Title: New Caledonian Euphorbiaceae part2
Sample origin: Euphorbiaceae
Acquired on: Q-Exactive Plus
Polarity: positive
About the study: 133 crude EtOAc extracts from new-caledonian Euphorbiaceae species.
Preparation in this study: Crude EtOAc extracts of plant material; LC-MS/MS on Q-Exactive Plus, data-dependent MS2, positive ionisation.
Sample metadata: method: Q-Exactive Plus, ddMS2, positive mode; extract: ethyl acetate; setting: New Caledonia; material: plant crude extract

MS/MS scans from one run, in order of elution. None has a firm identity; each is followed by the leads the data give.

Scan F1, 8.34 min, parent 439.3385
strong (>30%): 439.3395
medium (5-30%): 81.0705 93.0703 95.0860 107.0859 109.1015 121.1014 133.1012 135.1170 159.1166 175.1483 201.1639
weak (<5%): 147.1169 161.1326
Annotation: Small ions: 109.1015 C8H13+, 107.0859 C8H11+, 95.0860 C7H11+, 93.0703 C7H9+, 81.0705 C6H9+.

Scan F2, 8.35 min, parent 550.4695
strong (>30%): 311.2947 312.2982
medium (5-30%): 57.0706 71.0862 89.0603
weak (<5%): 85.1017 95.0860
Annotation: Small ions: 89.0603 C4H9O2+, 71.0862 C5H11+, 57.0706 C4H9+.

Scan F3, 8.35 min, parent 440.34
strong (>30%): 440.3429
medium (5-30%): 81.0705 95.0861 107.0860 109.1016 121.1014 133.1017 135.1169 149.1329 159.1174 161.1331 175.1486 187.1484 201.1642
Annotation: Small ions: 109.1016 C8H13+, 107.0860 C8H11+, 95.0861 C7H11+, 81.0705 C6H9+.

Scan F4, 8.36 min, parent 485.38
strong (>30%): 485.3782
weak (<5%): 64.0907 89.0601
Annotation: Best ion formula, uncertain: C32H51O3+. The selected precursor is its M+2 isotope peak.

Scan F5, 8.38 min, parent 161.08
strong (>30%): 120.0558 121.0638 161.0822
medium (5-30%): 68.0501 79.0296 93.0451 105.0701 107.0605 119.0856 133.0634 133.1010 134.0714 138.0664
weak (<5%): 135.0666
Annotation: Small ions: 107.0605 C6H7N2+, 93.0451 C5H5N2+, 79.0296 C4H3N2+, 68.0501 C4H6N+.

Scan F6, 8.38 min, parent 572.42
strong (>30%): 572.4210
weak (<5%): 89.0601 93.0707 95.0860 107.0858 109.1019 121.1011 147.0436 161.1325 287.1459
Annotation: Small ions: 109.1019 C8H13+, 107.0858 C8H11+, 95.0860 C7H11+, 93.0707 C7H9+, 89.0601 C4H9O2+.

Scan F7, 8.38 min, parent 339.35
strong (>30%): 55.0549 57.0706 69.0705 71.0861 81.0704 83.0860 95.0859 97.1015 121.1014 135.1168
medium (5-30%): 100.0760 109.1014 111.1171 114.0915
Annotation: Small ions: 111.1171 C8H15+, 109.1014 C8H13+, 100.0760 C5H10NO+, 97.1015 C7H13+, 95.0859 C7H11+, 83.0860 C6H11+, 81.0704 C6H9+, 71.0861 C5H11+, 69.0705 C5H9+, 57.0706 C4H9+, 55.0549 C4H7+.

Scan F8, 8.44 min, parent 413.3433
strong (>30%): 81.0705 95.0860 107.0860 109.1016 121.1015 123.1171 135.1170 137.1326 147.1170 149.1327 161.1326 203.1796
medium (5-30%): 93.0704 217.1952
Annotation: Small ions: 137.1326 C10H17+, 109.1016 C8H13+, 107.0860 C8H11+, 95.0860 C7H11+, 93.0704 C7H9+, 81.0705 C6H9+.

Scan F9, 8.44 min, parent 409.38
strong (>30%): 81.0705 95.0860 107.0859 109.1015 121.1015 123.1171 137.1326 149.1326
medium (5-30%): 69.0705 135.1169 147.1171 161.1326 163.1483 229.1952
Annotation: Small ions: 137.1326 C10H17+, 109.1015 C8H13+, 107.0859 C8H11+, 95.0860 C7H11+, 81.0705 C6H9+, 69.0705 C5H9+.

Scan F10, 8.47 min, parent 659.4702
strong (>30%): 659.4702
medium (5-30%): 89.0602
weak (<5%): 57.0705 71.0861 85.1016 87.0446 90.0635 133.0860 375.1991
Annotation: Small ions: 89.0602 C4H9O2+, 85.1016 C6H13+, 71.0861 C5H11+, 57.0705 C4H9+.

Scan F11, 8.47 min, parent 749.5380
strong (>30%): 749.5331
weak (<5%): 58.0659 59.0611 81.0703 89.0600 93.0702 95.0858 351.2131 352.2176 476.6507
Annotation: Small ions: 95.0858 C7H11+, 93.0702 C7H9+, 89.0600 C4H9O2+, 81.0703 C6H9+, 59.0611 C2H7N2+, 58.0659 C3H8N+.

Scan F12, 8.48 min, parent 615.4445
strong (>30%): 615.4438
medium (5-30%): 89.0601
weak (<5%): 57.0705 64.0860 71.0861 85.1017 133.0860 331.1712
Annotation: Small ions: 89.0601 C4H9O2+, 85.1017 C6H13+, 71.0861 C5H11+, 57.0705 C4H9+.

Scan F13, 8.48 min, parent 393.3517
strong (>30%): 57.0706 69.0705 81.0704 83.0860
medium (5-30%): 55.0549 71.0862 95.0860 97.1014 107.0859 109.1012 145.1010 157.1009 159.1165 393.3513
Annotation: Small ions: 157.1009 C12H13+, 109.1012 C8H13+, 107.0859 C8H11+, 97.1014 C7H13+, 95.0860 C7H11+, 83.0860 C6H11+, 81.0704 C6H9+, 71.0862 C5H11+, 69.0705 C5H9+, 57.0706 C4H9+, 55.0549 C4H7+.

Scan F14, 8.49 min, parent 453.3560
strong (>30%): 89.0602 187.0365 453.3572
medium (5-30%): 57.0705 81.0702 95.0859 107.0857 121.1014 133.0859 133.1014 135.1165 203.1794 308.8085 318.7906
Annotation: Small ions: 107.0857 C8H11+, 95.0859 C7H11+, 89.0602 C4H9O2+, 81.0702 C6H9+, 57.0705 C4H9+.

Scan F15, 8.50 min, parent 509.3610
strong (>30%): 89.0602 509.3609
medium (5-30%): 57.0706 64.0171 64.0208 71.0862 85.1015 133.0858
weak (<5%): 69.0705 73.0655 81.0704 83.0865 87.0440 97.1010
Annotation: Small ions: 97.1010 C7H13+, 89.0602 C4H9O2+, 87.0440 C4H7O2+, 85.1015 C6H13+, 83.0865 C6H11+, 81.0704 C6H9+, 73.0655 C4H9O+, 71.0862 C5H11+, 69.0705 C5H9+, 57.0706 C4H9+.

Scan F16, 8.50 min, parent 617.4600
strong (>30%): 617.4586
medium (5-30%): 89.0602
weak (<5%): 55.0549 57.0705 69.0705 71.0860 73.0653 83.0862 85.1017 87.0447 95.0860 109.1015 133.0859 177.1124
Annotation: Small ions: 109.1015 C8H13+, 95.0860 C7H11+, 89.0602 C4H9O2+, 87.0447 C4H7O2+, 85.1017 C6H13+, 83.0862 C6H11+, 73.0653 C4H9O+, 71.0860 C5H11+, 69.0705 C5H9+, 57.0705 C4H9+, 55.0549 C4H7+.

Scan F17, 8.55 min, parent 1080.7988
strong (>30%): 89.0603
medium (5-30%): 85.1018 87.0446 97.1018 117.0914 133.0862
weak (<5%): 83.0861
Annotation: Small ions: 117.0914 C6H13O2+, 97.1018 C7H13+, 89.0603 C4H9O2+, 87.0446 C4H7O2+, 85.1018 C6H13+.

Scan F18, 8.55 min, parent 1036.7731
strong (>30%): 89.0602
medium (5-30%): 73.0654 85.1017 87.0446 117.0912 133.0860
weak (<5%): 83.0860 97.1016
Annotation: Small ions: 89.0602 C4H9O2+, 87.0446 C4H7O2+, 85.1017 C6H13+, 73.0654 C4H9O+.

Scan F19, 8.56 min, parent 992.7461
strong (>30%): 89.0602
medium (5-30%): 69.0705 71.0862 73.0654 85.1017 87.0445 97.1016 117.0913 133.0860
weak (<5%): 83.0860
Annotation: Small ions: 117.0913 C6H13O2+, 97.1016 C7H13+, 89.0602 C4H9O2+, 87.0445 C4H7O2+, 85.1017 C6H13+, 73.0654 C4H9O+, 71.0862 C5H11+, 69.0705 C5H9+.

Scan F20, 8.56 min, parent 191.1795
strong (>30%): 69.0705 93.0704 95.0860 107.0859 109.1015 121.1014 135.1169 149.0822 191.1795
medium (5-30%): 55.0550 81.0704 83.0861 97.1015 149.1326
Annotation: Small ions: 109.1015 C8H13+, 107.0859 C8H11+, 97.1015 C7H13+, 95.0860 C7H11+, 93.0704 C7H9+, 83.0861 C6H11+, 81.0704 C6H9+, 69.0705 C5H9+, 55.0550 C4H7+.

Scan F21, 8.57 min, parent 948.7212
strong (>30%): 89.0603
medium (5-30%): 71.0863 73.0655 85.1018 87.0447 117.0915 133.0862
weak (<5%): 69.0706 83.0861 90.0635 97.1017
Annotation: Small ions: 117.0915 C6H13O2+, 89.0603 C4H9O2+, 87.0447 C4H7O2+, 85.1018 C6H13+, 73.0655 C4H9O+, 71.0863 C5H11+.

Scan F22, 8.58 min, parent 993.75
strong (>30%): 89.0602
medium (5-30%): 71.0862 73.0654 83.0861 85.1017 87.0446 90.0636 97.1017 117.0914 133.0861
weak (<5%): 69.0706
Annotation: C50H106NO17+; most likely C50H102O17 as [M+NH4]+. No structure assigned. The selected precursor is its M+1 isotope peak.

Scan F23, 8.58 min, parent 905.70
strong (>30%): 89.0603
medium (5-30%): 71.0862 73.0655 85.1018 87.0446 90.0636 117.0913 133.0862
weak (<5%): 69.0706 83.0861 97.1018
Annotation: C46H98NO15+; most likely C46H94O15 as [M+NH4]+. No structure assigned. The selected precursor is its M+1 isotope peak.

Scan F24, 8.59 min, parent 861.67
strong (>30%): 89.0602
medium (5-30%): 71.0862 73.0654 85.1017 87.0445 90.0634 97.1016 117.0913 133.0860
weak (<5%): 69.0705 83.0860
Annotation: C44H94NO14+; most likely C44H90O14 as [M+NH4]+. No structure assigned. The selected precursor is its M+1 isotope peak.

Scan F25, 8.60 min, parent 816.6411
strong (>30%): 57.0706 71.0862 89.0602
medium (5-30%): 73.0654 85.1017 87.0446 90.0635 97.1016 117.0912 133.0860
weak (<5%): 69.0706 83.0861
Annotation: Small ions: 97.1016 C7H13+, 89.0602 C4H9O2+, 87.0446 C4H7O2+, 85.1017 C6H13+, 73.0654 C4H9O+, 71.0862 C5H11+, 57.0706 C4H9+.

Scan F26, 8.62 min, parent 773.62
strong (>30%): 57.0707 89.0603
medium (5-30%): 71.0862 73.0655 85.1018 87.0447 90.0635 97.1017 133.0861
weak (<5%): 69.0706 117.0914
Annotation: C40H86NO12+; most likely C40H82O12 as [M+NH4]+. No structure assigned. The selected precursor is its M+1 isotope peak.

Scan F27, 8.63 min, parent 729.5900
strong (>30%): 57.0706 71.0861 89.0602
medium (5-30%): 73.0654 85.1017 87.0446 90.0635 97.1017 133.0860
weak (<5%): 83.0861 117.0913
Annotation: Tentatively CCCCCCCCCCCCCCCCCCOCCOCCOCCOCCOCCOCCOCCOCCOCCOCCO or a related isomer (C38H78O11, [M+NH4]+). The selected precursor is its M+1 isotope peak.

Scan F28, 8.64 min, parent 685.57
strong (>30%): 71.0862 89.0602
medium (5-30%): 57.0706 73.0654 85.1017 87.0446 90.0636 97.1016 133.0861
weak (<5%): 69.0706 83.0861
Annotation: Small ions: 97.1016 C7H13+, 89.0602 C4H9O2+, 87.0446 C4H7O2+, 85.1017 C6H13+, 73.0654 C4H9O+, 71.0862 C5H11+, 57.0706 C4H9+.

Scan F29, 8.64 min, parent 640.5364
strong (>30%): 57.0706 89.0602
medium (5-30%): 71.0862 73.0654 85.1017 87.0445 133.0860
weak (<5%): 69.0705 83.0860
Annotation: Small ions: 89.0602 C4H9O2+, 87.0445 C4H7O2+, 85.1017 C6H13+, 73.0654 C4H9O+, 71.0862 C5H11+, 57.0706 C4H9+.
